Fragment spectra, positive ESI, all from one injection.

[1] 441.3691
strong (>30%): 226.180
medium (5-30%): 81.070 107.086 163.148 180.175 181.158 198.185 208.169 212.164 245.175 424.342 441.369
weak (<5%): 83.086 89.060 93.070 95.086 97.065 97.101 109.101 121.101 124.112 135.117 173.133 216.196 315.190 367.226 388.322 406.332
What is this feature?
Best ion formula, uncertain: C25H49N2O4+. This scan alone may not settle the call. Estimated probability 0.88. Retention 615 s.
Assigned peaks: 81.070: C6H9+; 83.086: C6H11+; 95.086: C7H11+; 107.086: C8H11+; 163.148: C12H19+; 180.175: C12H22N+; 181.158: C12H21O+; 198.185: C12H24NO+; 208.169: C13H22NO+; 212.164: C12H22NO2+; 226.180: C13H24NO2+; 245.175: C13H25O4+; 424.342: C25H46NO4+ (loss of NH3); 441.369: C25H49N2O4+ precursor

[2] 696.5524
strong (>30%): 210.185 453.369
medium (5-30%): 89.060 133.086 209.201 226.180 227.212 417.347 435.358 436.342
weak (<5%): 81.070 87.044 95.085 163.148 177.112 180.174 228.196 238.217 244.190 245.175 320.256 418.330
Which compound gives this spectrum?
Low-mass fragments fit 133.086 C6H13O3+, 89.060 C4H9O2+. Candidate ion formulas, none certain: C39H74N3O7+ (score 0.15, explains 100%). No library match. Retention 606 s.

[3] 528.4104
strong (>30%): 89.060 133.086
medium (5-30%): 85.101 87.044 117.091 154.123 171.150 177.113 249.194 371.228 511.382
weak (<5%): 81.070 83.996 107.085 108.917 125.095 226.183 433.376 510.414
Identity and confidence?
[M+NH4]+ of C26H54O9; a weak lead is CCCCCCCCCCOCCOCCOCCOCCOCCOCCOCCOCCO or something close to it. Estimated probability 0.67. Retention 621 s.
Structure candidates for C26H54O9 [M+NH4]+, most likely first: CCCCCCCCCCOCCOCCOCCOCCOCCOCCOCCOCCO (67%); none of these (33%)
Assigned peaks: 81.070: C6H9+; 85.101: C6H13+; 87.044: C4H7O2+; 89.060: C4H9O2+; 107.085: C8H11+; 117.091: C6H13O2+; 133.086: C6H13O3+; 154.123: C9H16NO+; 177.113: C8H17O4+; 371.228: C16H35O9+

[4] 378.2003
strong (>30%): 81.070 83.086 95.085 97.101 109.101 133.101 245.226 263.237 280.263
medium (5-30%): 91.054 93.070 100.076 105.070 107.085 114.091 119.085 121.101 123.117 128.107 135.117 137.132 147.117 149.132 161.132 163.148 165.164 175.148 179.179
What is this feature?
Low-mass fragments fit 165.164 C12H21+, 163.148 C12H19+, 161.132 C12H17+, 149.132 C11H17+, 147.117 C11H15+, 137.132 C10H17+, 135.117 C10H15+, 133.101 C10H13+, 128.107 C7H14NO+, 123.117 C9H15+, 121.101 C9H13+, 119.085 C9H11+, 114.091 C6H12NO+, 109.101 C8H13+, 107.085 C8H11+, 105.070 C8H9+, 100.076 C5H10NO+, 97.101 C7H13+, 95.085 C7H11+, 93.070 C7H9+, 91.054 C7H7+, 83.086 C6H11+, 81.070 C6H9+. No formula scored well. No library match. Retention 631 s.

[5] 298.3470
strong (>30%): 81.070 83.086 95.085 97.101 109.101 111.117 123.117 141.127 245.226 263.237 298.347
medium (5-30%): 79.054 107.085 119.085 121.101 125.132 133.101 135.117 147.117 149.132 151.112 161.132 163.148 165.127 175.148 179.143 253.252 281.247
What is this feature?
Best ion formula, uncertain: C20H44N+. Retention 629 s.

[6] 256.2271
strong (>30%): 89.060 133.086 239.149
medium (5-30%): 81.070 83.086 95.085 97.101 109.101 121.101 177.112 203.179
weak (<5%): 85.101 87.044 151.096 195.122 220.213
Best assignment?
C15H30NO2+; most likely C15H26O2 as [M+NH4]+. No structure assigned. Retention 611 s.

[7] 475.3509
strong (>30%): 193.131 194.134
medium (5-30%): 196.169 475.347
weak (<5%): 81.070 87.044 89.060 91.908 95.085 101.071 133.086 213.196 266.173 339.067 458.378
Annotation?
Best ion formula, uncertain: C26H48N2NaO4+. This ion alone may not settle the call. Estimated probability 0.84. Retention 606 s.
Assigned peaks: 193.131: C9H18N2NaO+; 196.169: C12H22NO+; 475.347: C26H48N2NaO4+ precursor

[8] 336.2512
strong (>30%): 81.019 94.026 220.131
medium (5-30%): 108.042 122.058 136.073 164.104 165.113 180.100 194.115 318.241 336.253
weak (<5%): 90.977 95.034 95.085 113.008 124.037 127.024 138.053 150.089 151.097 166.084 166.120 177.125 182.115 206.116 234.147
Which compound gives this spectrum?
C18H35NNaO3+; most likely C18H35NO3 as [M+Na]+. No structure assigned. Estimated probability 0.82. Retention 614 s.
Assigned peaks: 94.026: C3H5NNaO+; 108.042: C4H7NNaO+; 122.058: C5H9NNaO+; 136.073: C6H11NNaO+; 150.089: C7H13NNaO+; 164.104: C8H15NNaO+; 180.100: C8H15NNaO2+; 194.115: C9H17NNaO2+; 220.131: C11H19NNaO2+; 318.241: C18H33NNaO2+ (loss of H2O); 336.253: C18H35NNaO3+ precursor

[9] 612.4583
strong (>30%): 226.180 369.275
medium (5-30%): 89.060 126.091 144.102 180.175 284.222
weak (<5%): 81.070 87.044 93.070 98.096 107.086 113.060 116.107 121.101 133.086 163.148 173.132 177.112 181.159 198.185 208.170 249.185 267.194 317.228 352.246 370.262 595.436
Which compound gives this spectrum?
Best ion formula, uncertain: C33H62N3O7+. Estimated probability 0.82. Retention 601 s.
Assigned peaks: 98.096: C6H12N+; 126.091: C7H12NO+; 144.102: C7H14NO2+; 163.148: C12H19+; 180.175: C12H22N+; 226.180: C13H24NO2+; 284.222: C16H30NO3+; 369.275: C20H37N2O4+

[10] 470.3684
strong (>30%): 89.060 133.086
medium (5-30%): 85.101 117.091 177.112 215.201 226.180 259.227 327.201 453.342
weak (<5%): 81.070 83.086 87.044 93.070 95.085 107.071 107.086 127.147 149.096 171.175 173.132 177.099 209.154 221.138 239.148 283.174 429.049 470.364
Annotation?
Tentatively CCCCCCCCCOCCOCCOCCOCCOCCOCCOCCO (C23H48O8, [M+NH4]+). Estimated probability 0.62. Retention 601 s.
Structure candidates for C23H48O8 [M+NH4]+, most likely first: CCCCCCCCCOCCOCCOCCOCCOCCOCCOCCO (62%); none of these (38%)
Assigned peaks: 85.101: C6H13+; 89.060: C4H9O2+; 117.091: C6H13O2+; 133.086: C6H13O3+; 171.175: C11H23O+; 177.112: C8H17O4+; 215.201: C13H27O2+; 226.180: C13H24NO2+; 327.201: C14H31O8+; 453.342: C23H49O8+ (loss of NH3); 470.364: C23H52NO8+ precursor

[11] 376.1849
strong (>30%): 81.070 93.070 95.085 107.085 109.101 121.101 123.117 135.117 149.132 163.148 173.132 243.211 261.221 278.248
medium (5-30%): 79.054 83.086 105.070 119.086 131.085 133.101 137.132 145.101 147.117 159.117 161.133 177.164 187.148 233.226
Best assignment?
Low-mass fragments fit 173.132 C13H17+, 163.148 C12H19+, 161.133 C12H17+, 159.117 C12H15+, 149.132 C11H17+, 147.117 C11H15+, 145.101 C11H13+, 137.132 C10H17+, 135.117 C10H15+, 133.101 C10H13+, 131.085 C10H11+, 123.117 C9H15+, 121.101 C9H13+, 119.086 C9H11+, 109.101 C8H13+, 107.085 C8H11+, 105.070 C8H9+, 95.085 C7H11+, 93.070 C7H9+, 83.086 C6H11+, 81.070 C6H9+, 79.054 C6H7+. No formula scored well. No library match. Retention 612 s.

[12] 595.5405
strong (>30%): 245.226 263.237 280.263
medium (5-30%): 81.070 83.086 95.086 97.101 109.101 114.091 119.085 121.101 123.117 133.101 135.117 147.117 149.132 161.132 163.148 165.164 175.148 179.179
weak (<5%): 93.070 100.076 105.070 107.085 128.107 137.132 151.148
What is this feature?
Best ion formula, uncertain: C36H71N2O4+. Estimated probability 0.65. Retention 610 s.
Assigned peaks: 81.070: C6H9+; 83.086: C6H11+; 93.070: C7H9+; 95.086: C7H11+; 97.101: C7H13+; 100.076: C5H10NO+; 107.085: C8H11+; 109.101: C8H13+; 114.091: C6H12NO+; 119.085: C9H11+; 121.101: C9H13+; 123.117: C9H15+; 133.101: C10H13+; 135.117: C10H15+; 137.132: C10H17+; 147.117: C11H15+; 149.132: C11H17+; 151.148: C11H19+; 161.132: C12H17+; 163.148: C12H19+; 165.164: C12H21+; 175.148: C13H19+; 179.179: C13H23+; 245.226: C18H29+; 263.237: C18H31O+; 280.263: C18H34NO+

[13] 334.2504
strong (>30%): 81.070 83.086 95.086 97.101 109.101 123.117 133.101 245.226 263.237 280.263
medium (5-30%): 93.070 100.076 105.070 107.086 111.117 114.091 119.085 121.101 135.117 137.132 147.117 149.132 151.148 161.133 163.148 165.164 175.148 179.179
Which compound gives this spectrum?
Low-mass fragments fit 165.164 C12H21+, 163.148 C12H19+, 161.133 C12H17+, 151.148 C11H19+, 149.132 C11H17+, 147.117 C11H15+, 137.132 C10H17+, 135.117 C10H15+, 133.101 C10H13+, 123.117 C9H15+, 121.101 C9H13+, 119.085 C9H11+, 114.091 C6H12NO+, 111.117 C8H15+, 109.101 C8H13+, 107.086 C8H11+, 105.070 C8H9+, 100.076 C5H10NO+, 97.101 C7H13+, 95.086 C7H11+, 93.070 C7H9+, 83.086 C6H11+, 81.070 C6H9+. No formula scored well. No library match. Retention 627 s.

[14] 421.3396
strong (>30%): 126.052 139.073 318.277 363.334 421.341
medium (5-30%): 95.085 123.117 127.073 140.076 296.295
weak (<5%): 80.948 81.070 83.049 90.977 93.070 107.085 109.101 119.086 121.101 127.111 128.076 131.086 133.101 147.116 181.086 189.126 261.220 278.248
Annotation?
Low-mass fragments fit 123.117 C9H15+, 121.101 C9H13+, 119.086 C9H11+, 109.101 C8H13+, 107.085 C8H11+, 95.085 C7H11+, 93.070 C7H9+, 83.049 C5H7O+, 81.070 C6H9+. No formula scored well. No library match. Retention 611 s.

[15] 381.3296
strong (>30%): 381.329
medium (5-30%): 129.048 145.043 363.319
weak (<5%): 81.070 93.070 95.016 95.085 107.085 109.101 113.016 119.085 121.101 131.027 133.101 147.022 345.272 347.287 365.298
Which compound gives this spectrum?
Neutral losses: H2O to 363.319. Low-mass fragments fit 109.101 C8H13+, 107.085 C8H11+, 95.085 C7H11+, 81.070 C6H9+. No formula scored well. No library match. Retention 635 s.

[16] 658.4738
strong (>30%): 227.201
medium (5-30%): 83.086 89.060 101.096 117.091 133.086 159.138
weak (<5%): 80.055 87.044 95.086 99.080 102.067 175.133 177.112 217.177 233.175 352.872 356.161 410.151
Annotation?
[M+NH4]+ of C32H64O12; probably CCCCCCCCCCCC(=O)OCCOCCOCCOCCOCCOCCOCCOCCOCCOCCO or a near isomer. Likely class: Fatty Acyls. Estimated probability 0.72. Retention 635 s.
Structure candidates for C32H64O12 [M+NH4]+, most likely first: CCCCCCCCCCCC(=O)OCCOCCOCCOCCOCCOCCOCCOCCOCCOCCO (72%); none of these (28%)
Assigned peaks: 83.086: C6H11+; 87.044: C4H7O2+; 89.060: C4H9O2+; 101.096: C6H13O+; 117.091: C6H13O2+; 133.086: C6H13O3+; 159.138: C9H19O2+; 175.133: C9H19O3+; 177.112: C8H17O4+; 227.201: C14H27O2+

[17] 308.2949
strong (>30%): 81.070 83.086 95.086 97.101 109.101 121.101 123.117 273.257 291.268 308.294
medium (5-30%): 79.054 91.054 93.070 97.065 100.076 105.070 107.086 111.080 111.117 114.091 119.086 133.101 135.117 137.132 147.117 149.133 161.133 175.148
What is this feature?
A weak lead: FA 20:2 amide, C20H37NO, [M+H]+. Estimated probability 0.50. Retention 635 s.
Assigned peaks: 79.054: C6H7+; 81.070: C6H9+; 83.086: C6H11+; 91.054: C7H7+; 93.070: C7H9+; 95.086: C7H11+; 97.065: C6H9O+; 97.101: C7H13+; 100.076: C5H10NO+; 105.070: C8H9+; 107.086: C8H11+; 109.101: C8H13+; 111.080: C7H11O+; 111.117: C8H15+; 114.091: C6H12NO+; 119.086: C9H11+; 121.101: C9H13+; 123.117: C9H15+; 133.101: C10H13+; 135.117: C10H15+; 137.132: C10H17+; 147.117: C11H15+; 149.133: C11H17+; 161.133: C12H17+; 273.257: C20H33+ (loss of H2O + NH3); 291.268: C20H35O+ (loss of NH3); 308.294: C20H38NO+ precursor

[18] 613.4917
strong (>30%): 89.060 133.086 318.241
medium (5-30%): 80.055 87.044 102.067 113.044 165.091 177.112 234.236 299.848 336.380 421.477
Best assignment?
A weak lead: FA 18:2;O amide, C18H33NO2, [2M+Na]+. This ion alone may not settle the call. Estimated probability 0.51. Retention 621 s.
Assigned peaks: 87.044: C4H7O2+; 165.091: C10H13O2+; 318.241: C18H33NNaO2+; 421.477: C30H61+

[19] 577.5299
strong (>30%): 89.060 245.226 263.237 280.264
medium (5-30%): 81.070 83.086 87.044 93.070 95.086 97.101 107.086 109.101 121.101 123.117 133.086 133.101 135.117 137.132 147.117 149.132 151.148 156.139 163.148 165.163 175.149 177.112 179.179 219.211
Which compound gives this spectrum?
Best ion formula, uncertain: C36H69N2O3+. Estimated probability 0.54. Retention 610 s.
Assigned peaks: 81.070: C6H9+; 83.086: C6H11+; 87.044: C4H7O2+; 93.070: C7H9+; 95.086: C7H11+; 97.101: C7H13+; 107.086: C8H11+; 109.101: C8H13+; 121.101: C9H13+; 123.117: C9H15+; 133.101: C10H13+; 135.117: C10H15+; 137.132: C10H17+; 147.117: C11H15+; 149.132: C11H17+; 151.148: C11H19+; 156.139: C9H18NO+; 163.148: C12H19+; 165.163: C12H21+; 175.149: C13H19+; 179.179: C13H23+; 219.211: C16H27+; 245.226: C18H29+; 263.237: C18H31O+; 280.264: C18H34NO+

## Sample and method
Instrument: Q Exactive
Run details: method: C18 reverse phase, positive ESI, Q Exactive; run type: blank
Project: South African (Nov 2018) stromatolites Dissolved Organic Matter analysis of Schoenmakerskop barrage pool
